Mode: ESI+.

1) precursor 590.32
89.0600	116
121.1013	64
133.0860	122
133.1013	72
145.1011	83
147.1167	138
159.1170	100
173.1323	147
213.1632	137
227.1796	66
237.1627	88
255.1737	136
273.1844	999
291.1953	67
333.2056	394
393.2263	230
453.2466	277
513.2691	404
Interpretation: Fragments with one fitting formula: 173.1323 C13H17+, 159.1170 C12H15+, 147.1167 C11H15+, 145.1011 C11H13+, 133.1013 C10H13+, 133.0860 C6H13O3+, 121.1013 C9H13+, 89.0600 C4H9O2+. RT 6.2 min.

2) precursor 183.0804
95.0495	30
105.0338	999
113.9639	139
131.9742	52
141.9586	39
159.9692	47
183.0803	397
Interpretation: No confident match or formula. RT 6.2 min.

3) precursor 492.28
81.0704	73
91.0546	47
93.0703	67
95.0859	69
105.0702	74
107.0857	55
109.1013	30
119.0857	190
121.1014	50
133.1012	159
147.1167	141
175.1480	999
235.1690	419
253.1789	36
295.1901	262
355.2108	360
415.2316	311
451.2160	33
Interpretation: Fragments with one fitting formula: 147.1167 C11H15+, 133.1012 C10H13+, 119.0857 C9H11+, 107.0857 C8H11+, 105.0702 C8H9+, 95.0859 C7H11+, 93.0703 C7H9+, 81.0704 C6H9+. RT 6.0 min.

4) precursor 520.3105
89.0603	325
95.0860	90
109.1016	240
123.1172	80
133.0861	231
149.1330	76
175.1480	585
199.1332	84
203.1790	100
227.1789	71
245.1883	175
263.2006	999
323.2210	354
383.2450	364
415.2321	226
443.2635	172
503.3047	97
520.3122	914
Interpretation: Fragments with one fitting formula: 149.1330 C11H17+, 133.0861 C6H13O3+, 123.1172 C9H15+, 109.1016 C8H13+, 95.0860 C7H11+, 89.0603 C4H9O2+. Possible markers: 133.0861 (polyethylene glycol unit), 89.0603 (polyethylene glycol unit). RT 6.1 min.

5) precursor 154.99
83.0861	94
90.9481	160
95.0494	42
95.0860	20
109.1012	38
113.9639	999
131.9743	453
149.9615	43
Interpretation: Reads as iron adduct ion (FeC4H7N2O+). RT 6.1 min.

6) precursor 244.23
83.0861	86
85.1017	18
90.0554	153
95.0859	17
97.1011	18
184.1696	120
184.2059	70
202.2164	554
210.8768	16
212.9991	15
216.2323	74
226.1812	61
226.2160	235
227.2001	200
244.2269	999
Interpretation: Unknown. RT 6.2 min.

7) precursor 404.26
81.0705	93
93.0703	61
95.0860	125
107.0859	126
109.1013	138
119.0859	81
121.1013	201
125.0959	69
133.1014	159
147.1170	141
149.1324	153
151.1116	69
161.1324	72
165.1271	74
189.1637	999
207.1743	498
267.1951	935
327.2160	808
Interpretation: Fragments with one fitting formula: 161.1324 C12H17+, 151.1116 C10H15O+, 149.1324 C11H17+, 147.1170 C11H15+, 133.1014 C10H13+, 121.1013 C9H13+, 119.0859 C9H11+, 109.1013 C8H13+, 107.0859 C8H11+, 95.0860 C7H11+, 93.0703 C7H9+, 81.0705 C6H9+. RT 6.0 min.

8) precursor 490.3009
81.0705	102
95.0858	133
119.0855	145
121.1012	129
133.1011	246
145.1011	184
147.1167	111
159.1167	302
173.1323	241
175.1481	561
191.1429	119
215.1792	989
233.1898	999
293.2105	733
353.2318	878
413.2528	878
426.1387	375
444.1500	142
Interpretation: Fragments with one fitting formula: 173.1323 C13H17+, 159.1167 C12H15+, 147.1167 C11H15+, 145.1011 C11H13+, 133.1011 C10H13+, 121.1012 C9H13+, 119.0855 C9H11+, 95.0858 C7H11+, 81.0705 C6H9+. RT 6.1 min.

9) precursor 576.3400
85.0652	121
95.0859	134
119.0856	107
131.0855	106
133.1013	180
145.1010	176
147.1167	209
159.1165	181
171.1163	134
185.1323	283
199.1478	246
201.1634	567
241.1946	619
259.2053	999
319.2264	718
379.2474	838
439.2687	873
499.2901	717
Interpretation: Fragments with one fitting formula: 171.1163 C13H15+, 159.1165 C12H15+, 147.1167 C11H15+, 145.1010 C11H13+, 133.1013 C10H13+, 131.0855 C10H11+, 119.0856 C9H11+, 95.0859 C7H11+, 85.0652 C5H9O+. RT 6.2 min.

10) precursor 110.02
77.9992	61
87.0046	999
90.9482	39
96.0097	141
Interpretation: Reads as magnesium adduct ion (MgC2H4N3O+). RT 6.2 min.

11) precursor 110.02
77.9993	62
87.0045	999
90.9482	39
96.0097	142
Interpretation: Reads as magnesium adduct ion (MgC2H4N3O+). RT 6.3 min.

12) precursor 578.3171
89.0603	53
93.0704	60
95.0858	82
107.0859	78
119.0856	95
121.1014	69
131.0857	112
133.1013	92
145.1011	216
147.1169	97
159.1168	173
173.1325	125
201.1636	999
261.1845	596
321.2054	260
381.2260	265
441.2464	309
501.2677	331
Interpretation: Fragments with one fitting formula: 173.1325 C13H17+, 159.1168 C12H15+, 147.1169 C11H15+, 145.1011 C11H13+, 133.1013 C10H13+, 131.0857 C10H11+, 121.1014 C9H13+, 119.0856 C9H11+, 107.0859 C8H11+, 95.0858 C7H11+, 93.0704 C7H9+, 89.0603 C4H9O2+. RT 6.1 min.

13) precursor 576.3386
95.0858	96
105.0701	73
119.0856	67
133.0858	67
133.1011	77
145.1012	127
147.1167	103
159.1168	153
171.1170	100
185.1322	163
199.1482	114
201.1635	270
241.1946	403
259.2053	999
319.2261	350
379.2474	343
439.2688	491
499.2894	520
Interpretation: Fragments with one fitting formula: 171.1170 C13H15+, 159.1168 C12H15+, 147.1167 C11H15+, 145.1012 C11H13+, 133.1011 C10H13+, 133.0858 C6H13O3+, 119.0856 C9H11+, 105.0701 C8H9+, 95.0858 C7H11+. RT 6.3 min.

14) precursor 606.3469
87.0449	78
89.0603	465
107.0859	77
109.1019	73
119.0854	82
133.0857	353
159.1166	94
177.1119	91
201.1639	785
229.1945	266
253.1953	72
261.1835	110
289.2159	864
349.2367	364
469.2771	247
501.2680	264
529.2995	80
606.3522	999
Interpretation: Fragments with one fitting formula: 159.1166 C12H15+, 119.0854 C9H11+, 109.1019 C8H13+, 107.0859 C8H11+, 89.0603 C4H9O2+. Possible markers: 89.0603 (polyethylene glycol unit). RT 6.3 min.

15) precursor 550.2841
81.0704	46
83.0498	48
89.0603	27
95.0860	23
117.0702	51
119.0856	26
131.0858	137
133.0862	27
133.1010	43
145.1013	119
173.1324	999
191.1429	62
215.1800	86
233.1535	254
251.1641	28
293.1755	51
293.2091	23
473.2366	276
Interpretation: Fragments with one fitting formula: 173.1324 C13H17+, 145.1013 C11H13+, 131.0858 C10H11+, 117.0702 C9H9+. RT 6.0 min.

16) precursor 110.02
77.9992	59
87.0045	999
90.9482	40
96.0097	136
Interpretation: Reads as magnesium adduct ion (MgC2H4N3O+). RT 6.0 min.

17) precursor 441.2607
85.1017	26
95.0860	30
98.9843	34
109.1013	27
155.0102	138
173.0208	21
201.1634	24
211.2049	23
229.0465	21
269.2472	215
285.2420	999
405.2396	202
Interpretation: No annotation. RT 6.2 min.

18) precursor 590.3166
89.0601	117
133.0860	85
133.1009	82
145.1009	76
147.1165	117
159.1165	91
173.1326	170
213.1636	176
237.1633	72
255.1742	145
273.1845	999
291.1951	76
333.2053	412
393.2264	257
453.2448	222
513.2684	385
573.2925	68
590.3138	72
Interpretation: Fragments with one fitting formula: 173.1326 C13H17+, 159.1165 C12H15+, 147.1165 C11H15+, 145.1009 C11H13+, 133.1009 C10H13+, 133.0860 C6H13O3+, 89.0601 C4H9O2+. RT 6.3 min.

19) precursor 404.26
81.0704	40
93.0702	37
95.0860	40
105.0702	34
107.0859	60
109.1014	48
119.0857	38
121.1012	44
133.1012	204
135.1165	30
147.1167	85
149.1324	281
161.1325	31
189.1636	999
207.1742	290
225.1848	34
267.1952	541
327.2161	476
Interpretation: Fragments with one fitting formula: 149.1324 C11H17+, 147.1167 C11H15+, 133.1012 C10H13+, 107.0859 C8H11+. RT 6.1 min.

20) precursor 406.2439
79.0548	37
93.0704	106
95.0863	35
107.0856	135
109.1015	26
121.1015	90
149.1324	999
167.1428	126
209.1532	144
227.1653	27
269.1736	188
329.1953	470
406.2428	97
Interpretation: Fragments with one fitting formula: 149.1324 C11H17+, 121.1015 C9H13+, 107.0856 C8H11+, 93.0704 C7H9+. RT 6.3 min.

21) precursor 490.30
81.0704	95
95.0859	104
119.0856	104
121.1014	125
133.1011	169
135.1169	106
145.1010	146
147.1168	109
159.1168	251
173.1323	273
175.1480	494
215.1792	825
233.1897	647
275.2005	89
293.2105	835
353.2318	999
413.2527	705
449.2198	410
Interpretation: Fragments with one fitting formula: 173.1323 C13H17+, 159.1168 C12H15+, 147.1168 C11H15+, 145.1010 C11H13+, 135.1169 C10H15+, 133.1011 C10H13+, 121.1014 C9H13+, 119.0856 C9H11+, 95.0859 C7H11+, 81.0704 C6H9+. RT 6.0 min.

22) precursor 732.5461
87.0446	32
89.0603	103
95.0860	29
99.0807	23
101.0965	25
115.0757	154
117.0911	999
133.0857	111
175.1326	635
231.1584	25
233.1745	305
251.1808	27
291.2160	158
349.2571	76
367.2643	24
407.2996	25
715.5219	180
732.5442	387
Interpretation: Fragments with one fitting formula: 117.0911 C6H13O2+, 115.0757 C6H11O2+, 89.0603 C4H9O2+. RT 6.3 min.

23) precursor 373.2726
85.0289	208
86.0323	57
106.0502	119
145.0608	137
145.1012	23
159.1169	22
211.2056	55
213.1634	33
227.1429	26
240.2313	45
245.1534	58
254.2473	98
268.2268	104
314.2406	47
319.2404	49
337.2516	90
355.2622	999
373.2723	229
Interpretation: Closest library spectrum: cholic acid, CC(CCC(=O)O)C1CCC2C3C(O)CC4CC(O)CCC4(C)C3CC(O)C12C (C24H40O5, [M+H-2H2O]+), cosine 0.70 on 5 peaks; too weak to name it. Fragments with one fitting formula: 145.0608 C5H9N2O3+, 106.0502 C3H8NO3+, 85.0289 C4H5O2+. RT 6.3 min.

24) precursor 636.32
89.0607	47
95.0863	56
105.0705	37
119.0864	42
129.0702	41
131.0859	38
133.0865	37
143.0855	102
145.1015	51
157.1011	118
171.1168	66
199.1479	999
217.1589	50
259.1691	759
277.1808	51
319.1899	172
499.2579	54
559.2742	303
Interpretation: Fragments with one fitting formula: 171.1168 C13H15+, 157.1011 C12H13+, 145.1015 C11H13+, 143.0855 C11H11+. RT 6.0 min.

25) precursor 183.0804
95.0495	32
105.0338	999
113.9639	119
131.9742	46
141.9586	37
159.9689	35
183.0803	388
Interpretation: No confident match or formula. RT 6.0 min.

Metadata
Source: Homo sapiens
Instrument: Q Exactive
Material: feces
Method: Q Exactive
Data set: AMG SeedGrant
Accession: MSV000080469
